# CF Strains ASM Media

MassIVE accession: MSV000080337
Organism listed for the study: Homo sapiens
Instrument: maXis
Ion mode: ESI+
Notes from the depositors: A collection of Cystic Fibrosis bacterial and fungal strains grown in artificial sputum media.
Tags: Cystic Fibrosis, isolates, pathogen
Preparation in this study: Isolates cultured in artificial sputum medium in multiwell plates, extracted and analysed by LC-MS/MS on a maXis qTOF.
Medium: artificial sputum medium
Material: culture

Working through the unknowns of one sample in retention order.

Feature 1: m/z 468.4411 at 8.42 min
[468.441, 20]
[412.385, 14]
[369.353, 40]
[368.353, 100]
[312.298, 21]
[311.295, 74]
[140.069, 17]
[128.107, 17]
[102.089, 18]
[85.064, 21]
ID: Ion formula probably C29H58NO3+. Confidence 0.63.
Annotated peaks: 468.441: C29H58NO3+ precursor; 368.353: C23H46NO2+ (loss of C6H12O); 311.295: C20H39O2+ (loss of C9H19NO); 128.107: C7H14NO+; 85.064: C5H9O+

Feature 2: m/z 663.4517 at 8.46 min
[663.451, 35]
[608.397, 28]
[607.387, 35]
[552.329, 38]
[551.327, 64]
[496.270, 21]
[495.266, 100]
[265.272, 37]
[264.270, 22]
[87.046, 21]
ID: C42H64O4P+; most likely C42H63O4P as [M+H]+. No structure assigned.

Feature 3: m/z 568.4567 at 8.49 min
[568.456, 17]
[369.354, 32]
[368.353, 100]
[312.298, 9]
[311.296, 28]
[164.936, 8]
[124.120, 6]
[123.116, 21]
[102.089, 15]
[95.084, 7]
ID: C33H62NO6+; most likely C33H61NO6 as [M+H]+. No structure assigned. A better scan would help confirm this. Confidence 0.82.
Annotated peaks: 568.456: C33H62NO6+ precursor; 368.353: C23H46NO2+; 311.296: C20H39O2+; 123.116: C9H15+
Structure candidates for C33H61NO6 [M+H]+, most likely first: CCCCCCCCCCCCCCCCCC(=O)OCCN1C(C)(C)CC(OC(=O)CCC(=O)O)CC1(C)C (in silico) 0.18; none of these 0.82

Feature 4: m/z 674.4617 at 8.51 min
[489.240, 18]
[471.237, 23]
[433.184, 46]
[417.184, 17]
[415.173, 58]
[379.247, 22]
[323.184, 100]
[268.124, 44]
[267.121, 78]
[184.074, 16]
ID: Likely CC(C)(C)c1cc(CCC(=O)OCC(CO)(CO)COC(=O)CCc2cc(C(C)(C)C)c(O)c(C(C)(C)C)c2)cc(C(C)(C)C)c1O (C39H60O8, [M+NH4]+). Likely class: Benzene and substituted derivatives. A better scan would help confirm this. Confidence 0.72.
Annotated peaks: 433.184: C23H29O8+; 379.247: C22H35O5+; 323.184: C18H27O5+; 267.121: C14H19O5+
Structure candidates for C39H60O8 [M+NH4]+, most likely first: CC(C)(C)c1cc(CCC(=O)OCC(CO)(CO)COC(=O)CCc2cc(C(C)(C)C)c(O)c(C(C)(C)C)c2)cc(C(C)(C)C)c1O 0.72; none of these 0.28

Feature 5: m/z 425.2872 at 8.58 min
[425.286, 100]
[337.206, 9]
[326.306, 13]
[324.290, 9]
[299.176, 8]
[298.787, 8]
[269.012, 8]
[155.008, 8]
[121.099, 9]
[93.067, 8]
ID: Ion formula probably C22H42NaO6+.

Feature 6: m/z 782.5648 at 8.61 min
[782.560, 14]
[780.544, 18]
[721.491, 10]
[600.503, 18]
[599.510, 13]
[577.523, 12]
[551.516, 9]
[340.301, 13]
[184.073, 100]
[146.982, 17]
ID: C44H81NO8P+; most likely C44H80NO8P as [M+H]+. No structure assigned. Likely class: Glycerophospholipids. Confidence 0.77.
Annotated peaks: 551.516: C39H67O+; 340.301: C24H38N+; 184.073: C5H15NO4P+

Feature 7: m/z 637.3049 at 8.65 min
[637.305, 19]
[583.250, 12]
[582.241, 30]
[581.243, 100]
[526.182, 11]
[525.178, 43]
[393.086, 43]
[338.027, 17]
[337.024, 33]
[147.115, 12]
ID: Ion formula probably C33H51O8P2+. Confidence 0.58.
Annotated peaks: 637.305: C33H51O8P2+ precursor; 581.243: C29H43O8P2+ (loss of C4H8); 525.178: C25H35O8P2+ (loss of C8H16); 393.086: C15H23O8P2+
Structure candidates for C33H50O8P2 [M+H]+, most likely first: CC(C)(C)c1ccc(OP2(=O)OCC3(CO2)COP(=O)(Oc2ccc(C(C)(C)C)cc2C(C)(C)C)OC3)c(C(C)(C)C)c1 0.47; none of these 0.53

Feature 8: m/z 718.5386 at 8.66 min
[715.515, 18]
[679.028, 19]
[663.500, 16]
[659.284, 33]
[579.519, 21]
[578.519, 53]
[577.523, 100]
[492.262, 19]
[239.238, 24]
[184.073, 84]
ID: The ion is C39H77NO8P+.

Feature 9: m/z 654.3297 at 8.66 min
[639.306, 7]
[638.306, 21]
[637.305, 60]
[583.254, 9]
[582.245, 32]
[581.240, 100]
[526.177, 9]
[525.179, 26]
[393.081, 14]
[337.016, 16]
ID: Ion formula probably C33H54NO8P2+. The call may need more than this one scan. Confidence 0.52.
Annotated peaks: 637.305: C33H51O8P2+ (loss of NH3); 583.254: C29H45O8P2+ (loss of C4H9N); 581.240: C29H43O8P2+ (loss of C4H11N); 526.177: C24H34NO8P2+ (loss of C9H20); 525.179: C25H35O8P2+ (loss of C8H19N); 337.016: C18H11O3P2+

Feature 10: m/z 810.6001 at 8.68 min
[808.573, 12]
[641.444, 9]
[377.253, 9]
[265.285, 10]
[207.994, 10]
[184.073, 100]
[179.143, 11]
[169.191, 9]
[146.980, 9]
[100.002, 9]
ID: Probably PC 38:4, C46H84NO8P, as [M+H]+. Confidence 0.74.
Annotated peaks: 184.073: C5H15NO4P+; 179.143: C12H19O+; 100.002: C3H2NO3+

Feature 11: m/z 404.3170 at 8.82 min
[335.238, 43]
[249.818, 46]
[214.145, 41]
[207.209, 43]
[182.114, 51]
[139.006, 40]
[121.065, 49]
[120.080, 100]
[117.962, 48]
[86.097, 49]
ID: Ion formula probably C25H42NO3+. Some main peaks are unassigned, so the spectrum may be mixed.

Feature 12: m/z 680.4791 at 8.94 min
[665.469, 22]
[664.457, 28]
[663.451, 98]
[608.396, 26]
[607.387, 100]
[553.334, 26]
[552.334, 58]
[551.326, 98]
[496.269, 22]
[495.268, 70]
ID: Ion formula probably C42H67NO4P+. Likely class: Organic phosphoric acids and derivatives. Confidence 0.60.
Annotated peaks: 663.451: C42H64O4P+ (loss of NH3); 607.387: C38H56O4P+ (loss of C4H11N); 551.326: C34H48O4P+ (loss of C8H19N); 495.268: C30H40O4P+ (loss of C12H27N)

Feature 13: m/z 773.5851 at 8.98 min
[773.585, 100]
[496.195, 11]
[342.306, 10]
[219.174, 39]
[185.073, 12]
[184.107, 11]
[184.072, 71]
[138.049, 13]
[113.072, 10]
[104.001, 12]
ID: Small ions: 113.072 C5H9N2O+. Formula: undetermined. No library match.

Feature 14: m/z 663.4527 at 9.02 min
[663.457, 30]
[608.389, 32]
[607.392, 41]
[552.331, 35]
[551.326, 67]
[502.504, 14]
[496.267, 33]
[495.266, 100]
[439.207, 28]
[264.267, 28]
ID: Tentatively Tris(2,4-di-tert-butylphenyl)phosphate, CC(C)(C)c1ccc(OP(=O)(Oc2ccc(C(C)(C)C)cc2C(C)(C)C)Oc2ccc(C(C)(C)C)cc2C(C)(C)C)c(C(C)(C)C)c1 (C42H63O4P, [M+H]+). Likely class: Organic phosphoric acids and derivatives. Confidence 0.54.
Annotated peaks: 663.457: C42H64O4P+ precursor; 607.392: C38H56O4P+ (loss of C4H8); 551.326: C34H48O4P+ (loss of C8H16); 495.266: C30H40O4P+ (loss of C12H24); 439.207: C26H32O4P+
Structure candidates for C42H63O4P [M+H]+, most likely first: Tris(2,4-di-tert-butylphenyl)phosphate, CC(C)(C)c1ccc(OP(=O)(Oc2ccc(C(C)(C)C)cc2C(C)(C)C)Oc2ccc(C(C)(C)C)cc2C(C)(C)C)c(C(C)(C)C)c1 0.54; tris(2,6-ditert-butylphenyl) phosphate, CC(C)(C)c1cccc(C(C)(C)C)c1OP(=O)(Oc1c(C(C)(C)C)cccc1C(C)(C)C)Oc1c(C(C)(C)C)cccc1C(C)(C)C 0.09; none of these 0.37

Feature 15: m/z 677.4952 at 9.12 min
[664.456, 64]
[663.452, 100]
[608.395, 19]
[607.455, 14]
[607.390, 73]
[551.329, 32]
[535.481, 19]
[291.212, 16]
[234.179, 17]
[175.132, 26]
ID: Formula: undetermined. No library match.

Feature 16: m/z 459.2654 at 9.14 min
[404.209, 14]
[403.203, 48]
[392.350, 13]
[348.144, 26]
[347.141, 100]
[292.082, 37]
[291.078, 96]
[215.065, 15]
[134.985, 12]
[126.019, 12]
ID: Precursor loses C4H8 to 403.203. Small ions: 126.019 C5H4NO3+. Formula: undetermined. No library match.

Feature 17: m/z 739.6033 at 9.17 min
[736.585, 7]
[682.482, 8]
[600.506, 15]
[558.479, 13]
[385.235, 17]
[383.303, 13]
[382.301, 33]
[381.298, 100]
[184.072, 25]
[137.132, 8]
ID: The ion is C42H84NaO8+. A better scan would help confirm this. Confidence 0.94.
Annotated peaks: 137.132: C10H17+

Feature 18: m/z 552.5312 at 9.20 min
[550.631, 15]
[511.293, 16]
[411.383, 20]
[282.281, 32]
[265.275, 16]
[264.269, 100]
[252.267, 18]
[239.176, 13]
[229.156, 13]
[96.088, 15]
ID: C35H70NO3+; most likely C35H69NO3 as [M+H]+. No structure assigned. Likely class: Sphingolipids. Confidence 0.74.
Annotated peaks: 411.383: C26H51O3+ (loss of C9H19N); 282.281: C18H36NO+; 264.269: C18H34N+; 252.267: C17H34N+

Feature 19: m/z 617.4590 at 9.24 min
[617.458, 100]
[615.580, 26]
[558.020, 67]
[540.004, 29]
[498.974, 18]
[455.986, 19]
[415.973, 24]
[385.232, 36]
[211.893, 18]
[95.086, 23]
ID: Small ions: 95.086 C7H11+. Formula: undetermined. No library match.

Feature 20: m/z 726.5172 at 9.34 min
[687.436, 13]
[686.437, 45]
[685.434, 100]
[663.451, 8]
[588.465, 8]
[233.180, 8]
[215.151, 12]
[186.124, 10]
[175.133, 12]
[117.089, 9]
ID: Ion formula probably C39H78KNO6P+. This ion alone may not settle the call. Some main peaks are unassigned, so the spectrum may be mixed.

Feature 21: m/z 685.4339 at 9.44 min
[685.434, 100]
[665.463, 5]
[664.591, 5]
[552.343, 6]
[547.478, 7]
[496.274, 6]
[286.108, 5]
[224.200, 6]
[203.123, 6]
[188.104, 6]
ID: Ion formula probably C42H63NaO4P+. This ion alone may not settle the call.

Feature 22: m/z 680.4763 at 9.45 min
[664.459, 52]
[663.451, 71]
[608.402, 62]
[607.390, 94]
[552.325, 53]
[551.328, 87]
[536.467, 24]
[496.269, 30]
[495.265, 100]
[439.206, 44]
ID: Ion formula probably C42H67NO4P+. Likely class: Organic phosphoric acids and derivatives. A better scan would help confirm this. Confidence 0.84.
Annotated peaks: 663.451: C42H64O4P+ (loss of NH3); 607.390: C38H56O4P+ (loss of C4H11N); 552.325: C33H47NO4P+ (loss of C9H20); 551.328: C34H48O4P+ (loss of C8H19N); 495.265: C30H40O4P+ (loss of C12H27N); 439.206: C26H32O4P+

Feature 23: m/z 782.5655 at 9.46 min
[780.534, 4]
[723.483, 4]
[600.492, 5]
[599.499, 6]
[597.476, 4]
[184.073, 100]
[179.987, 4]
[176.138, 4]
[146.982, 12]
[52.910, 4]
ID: Ion formula probably C42H82NNaO8P+. Likely class: Glycerophospholipids. Confidence 0.66.
Annotated peaks: 146.982: C2H5NaO4P+

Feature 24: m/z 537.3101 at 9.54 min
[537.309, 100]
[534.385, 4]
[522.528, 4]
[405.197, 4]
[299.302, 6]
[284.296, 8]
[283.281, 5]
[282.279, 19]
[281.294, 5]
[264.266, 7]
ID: Ion formula probably C31H47NaO4P+. This ion alone may not settle the call.

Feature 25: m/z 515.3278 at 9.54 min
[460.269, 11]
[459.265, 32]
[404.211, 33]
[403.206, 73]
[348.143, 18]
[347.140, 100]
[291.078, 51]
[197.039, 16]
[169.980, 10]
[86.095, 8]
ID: C31H48O4P+; most likely C31H47O4P as [M+H]+. No structure assigned. Confidence 0.84.
Annotated peaks: 459.265: C27H40O4P+ (loss of C4H8); 403.206: C23H32O4P+ (loss of C8H16); 347.140: C19H24O4P+ (loss of C12H24); 291.078: C15H16O4P+
Structure candidates for C31H47O4P [M+H]+, most likely first: CC(=O)CP(=O)(Oc1ccc(C(C)(C)C)cc1C(C)(C)C)Oc1ccc(C(C)(C)C)cc1C(C)(C)C (in silico) 0.06; CC(C)(C)c1cc2c(c(C(C)(C)C)c1)OP(=O)(O)Oc1c(cc(C(C)(C)C)cc1C(C)(C)C)CCC2 0.06; none of these 0.88

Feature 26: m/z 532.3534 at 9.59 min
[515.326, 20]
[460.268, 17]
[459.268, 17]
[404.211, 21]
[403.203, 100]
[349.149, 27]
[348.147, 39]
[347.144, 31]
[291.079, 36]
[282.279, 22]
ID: Ion formula probably C33H46N3O3+. A better scan would help confirm this.

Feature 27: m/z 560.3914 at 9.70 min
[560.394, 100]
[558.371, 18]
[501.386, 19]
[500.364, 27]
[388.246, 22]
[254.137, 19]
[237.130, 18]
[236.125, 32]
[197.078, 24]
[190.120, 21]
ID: Ion formula probably C31H55NNaO6+. A better scan would help confirm this.

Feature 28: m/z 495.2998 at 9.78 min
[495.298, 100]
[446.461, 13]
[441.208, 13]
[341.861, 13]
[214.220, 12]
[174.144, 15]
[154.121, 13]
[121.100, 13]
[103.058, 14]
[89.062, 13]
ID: The ion is C29H45NaO3P+. This ion alone may not settle the call.

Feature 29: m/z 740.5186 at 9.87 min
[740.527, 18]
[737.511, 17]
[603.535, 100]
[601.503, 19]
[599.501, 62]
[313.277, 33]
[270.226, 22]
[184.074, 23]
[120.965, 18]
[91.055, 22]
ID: Ion formula probably C39H76NNaO8P+. This ion alone may not settle the call. Confidence 0.70.
Annotated peaks: 740.527: C39H76NNaO8P+ precursor; 599.501: C37H68NaO4+ (loss of C2H8NO4P); 91.055: C7H7+

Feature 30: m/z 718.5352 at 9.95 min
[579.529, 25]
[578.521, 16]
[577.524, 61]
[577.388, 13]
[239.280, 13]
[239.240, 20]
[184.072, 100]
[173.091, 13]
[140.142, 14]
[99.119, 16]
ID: Ion formula probably C39H77NO8P+. Likely class: Glycerophospholipids. Confidence 0.74.
Annotated peaks: 577.524: C37H69O4+ (loss of C2H8NO4P); 577.388: C30H58O8P+ (loss of C9H19N); 140.142: C9H18N+
